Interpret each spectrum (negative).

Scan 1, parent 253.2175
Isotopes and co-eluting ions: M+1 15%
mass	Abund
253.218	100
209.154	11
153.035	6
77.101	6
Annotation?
Composition C16H29O2-; not identified further. This scan alone may not settle the call. Eluted at 307 s. Collision energy 77.

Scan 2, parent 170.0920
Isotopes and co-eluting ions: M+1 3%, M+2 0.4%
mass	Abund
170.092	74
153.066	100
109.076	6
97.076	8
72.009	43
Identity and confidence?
Mass differences fit NH3 to 153.066. Formula: undetermined. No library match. Eluted at 307 s. Collision energy 77.

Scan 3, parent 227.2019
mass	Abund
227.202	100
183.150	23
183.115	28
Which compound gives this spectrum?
Composition C14H27O2-; not identified further. This scan alone may not settle the call. The spectrum may be mixed. Eluted at 307 s. Collision energy 77.

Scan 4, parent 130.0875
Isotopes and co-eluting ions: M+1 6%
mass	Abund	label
130.088	100	C6H12NO2- precursor
84.082	1	C5H10N- (CH2O2 lost)
44.998	1	CHO2- (C5H11N lost)
Annotation?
Composition C6H12NO2-; not identified further. Likely class: Carboxylic acids and derivatives. This scan alone may not settle the call. (p = 0.98). Eluted at 308 s. Collision energy 77.

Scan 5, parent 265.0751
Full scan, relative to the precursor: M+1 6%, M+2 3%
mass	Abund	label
198.827	8
96.960	17	HO4S-
94.013	8
83.945	10
79.958	11
59.014	100	C2H3O2-
56.034	8
What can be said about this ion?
Ion formula probably C10H17O6S-. This scan alone may not settle the call. (p = 0.90). Eluted at 308 s. Collision energy 77.

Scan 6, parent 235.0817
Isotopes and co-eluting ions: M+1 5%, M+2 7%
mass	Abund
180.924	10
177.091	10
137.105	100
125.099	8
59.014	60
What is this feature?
Mass differences fit H3PO4 to 137.105. Formula: undetermined. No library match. Eluted at 309 s. Collision energy 77.

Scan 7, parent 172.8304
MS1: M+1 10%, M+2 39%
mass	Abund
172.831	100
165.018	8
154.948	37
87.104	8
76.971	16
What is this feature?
Reads as inorganic or metal-containing ion. (p = 0.65). Eluted at 309 s. Collision energy 77.

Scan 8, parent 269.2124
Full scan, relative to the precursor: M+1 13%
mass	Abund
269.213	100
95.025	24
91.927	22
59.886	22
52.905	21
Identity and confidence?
Ion formula probably C16H29O3-. Eluted at 309 s. Collision energy 77.

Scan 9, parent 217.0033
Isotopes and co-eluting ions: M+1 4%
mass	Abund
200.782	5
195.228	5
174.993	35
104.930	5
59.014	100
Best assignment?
Mass differences fit C2H2O to 174.993. Ranked ion formulas (unconfirmed): C4H11O6P2-, score 0.35. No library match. Eluted at 310 s. Collision energy 77.

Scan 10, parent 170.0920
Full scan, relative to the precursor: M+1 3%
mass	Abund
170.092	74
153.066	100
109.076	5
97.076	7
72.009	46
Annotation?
Mass differences fit NH3 to 153.066. Formula: undetermined. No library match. Eluted at 310 s. Collision energy 77.

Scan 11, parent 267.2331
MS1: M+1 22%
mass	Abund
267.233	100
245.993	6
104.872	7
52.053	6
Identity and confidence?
Ion formula probably C17H31O2-. Eluted at 310 s. Collision energy 77.

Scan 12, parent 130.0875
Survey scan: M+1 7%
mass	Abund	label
130.088	100	C6H12NO2- precursor
84.082	1	C5H10N- (CH2O2 lost)
44.998	1	CHO2- (C5H11N lost)
Identity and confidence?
Composition C6H12NO2-; not identified further. Likely class: Carboxylic acids and derivatives. This scan alone may not settle the call. (p = 0.98). Eluted at 311 s. Collision energy 77.

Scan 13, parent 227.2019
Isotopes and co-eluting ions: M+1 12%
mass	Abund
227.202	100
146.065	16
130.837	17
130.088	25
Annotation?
Composition C14H27O2-; not identified further. Eluted at 312 s. Collision energy 77.

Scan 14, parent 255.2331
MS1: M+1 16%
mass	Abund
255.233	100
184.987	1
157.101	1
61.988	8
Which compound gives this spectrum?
Composition C16H31O2-; not identified further. Eluted at 312 s. Collision energy 77.

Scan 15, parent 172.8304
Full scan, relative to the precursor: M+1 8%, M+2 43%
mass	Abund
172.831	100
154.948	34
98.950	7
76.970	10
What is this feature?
Reads as inorganic or metal-containing ion. This scan alone may not settle the call. (p = 0.78). Eluted at 313 s. Collision energy 77.

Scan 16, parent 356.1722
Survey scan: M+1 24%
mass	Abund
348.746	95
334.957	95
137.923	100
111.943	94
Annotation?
Ion formula probably C17H26NO7-. This scan alone may not settle the call. Much of the strong signal is not assigned to this ion. Eluted at 313 s. Collision energy 77.

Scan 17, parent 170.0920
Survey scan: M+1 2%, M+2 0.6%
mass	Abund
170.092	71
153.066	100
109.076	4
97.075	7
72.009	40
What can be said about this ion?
Mass differences fit NH3 to 153.066. Formula: undetermined. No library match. Eluted at 313 s. Collision energy 77.

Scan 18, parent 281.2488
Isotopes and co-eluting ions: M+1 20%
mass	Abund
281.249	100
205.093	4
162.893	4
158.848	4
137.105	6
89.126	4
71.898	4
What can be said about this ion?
Ion formula probably C18H33O2-. Eluted at 314 s. Collision energy 77.

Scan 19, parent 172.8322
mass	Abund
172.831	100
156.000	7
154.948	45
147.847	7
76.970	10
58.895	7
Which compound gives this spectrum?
Reads as inorganic or metal-containing ion. This scan alone may not settle the call. (p = 0.78). Eluted at 314 s. Collision energy 77.

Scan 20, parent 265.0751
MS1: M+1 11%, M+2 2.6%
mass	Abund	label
160.153	14
145.924	13
137.106	14
106.936	12
96.961	28	HO4S-
59.014	100	C2H3O2-
What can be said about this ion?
Ion formula probably C10H17O6S-. (p = 0.68). Eluted at 315 s. Collision energy 77.

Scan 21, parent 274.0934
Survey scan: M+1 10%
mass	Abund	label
274.094	64	C11H16NO7- precursor
161.025	18	C9H5O3-
100.041	22	C4H6NO2-
89.025	100	C3H5O3-
What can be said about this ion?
Likely formula C11H17NO7 ([M-H]-, ion C11H16NO7-). (p = 0.78). Eluted at 315 s. Collision energy 77.
Candidates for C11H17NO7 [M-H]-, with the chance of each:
- 43% CC(O)=NC1C2OCC(O2)C(O)C1OC(C)C(=O)O
- 4% CC(=O)NC1C2COC(O2)C(O)C1OC(C)C(=O)O
- 53% none of these

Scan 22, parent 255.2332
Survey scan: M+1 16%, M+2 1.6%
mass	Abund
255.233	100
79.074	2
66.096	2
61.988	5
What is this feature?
Composition C16H31O2-; not identified further. Eluted at 316 s. Collision energy 77.

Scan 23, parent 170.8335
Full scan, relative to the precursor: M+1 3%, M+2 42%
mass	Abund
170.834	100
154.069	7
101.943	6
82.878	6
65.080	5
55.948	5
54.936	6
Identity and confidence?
Reads as inorganic or metal-containing ion. (p = 0.65). Eluted at 316 s. Collision energy 77.

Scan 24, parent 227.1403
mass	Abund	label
227.141	100	C11H19N2O3- precursor
169.123	23	C10H17O2- (CH2N2O lost)
61.989	69
61.951	22
What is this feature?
Ion formula probably C11H19N2O3-. (p = 0.60) The spectrum may be mixed. Eluted at 316 s. Collision energy 77.

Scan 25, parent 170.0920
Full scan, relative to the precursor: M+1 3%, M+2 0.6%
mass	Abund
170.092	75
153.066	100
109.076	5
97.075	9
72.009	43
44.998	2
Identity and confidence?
Mass differences fit NH3 to 153.066. Formula: undetermined. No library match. Eluted at 316 s. Collision energy 77.

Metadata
Acquired on: Thermo Orbitrap Exploris 240
Run type: pooled QC
Run details: material: Bacterial cells
Project: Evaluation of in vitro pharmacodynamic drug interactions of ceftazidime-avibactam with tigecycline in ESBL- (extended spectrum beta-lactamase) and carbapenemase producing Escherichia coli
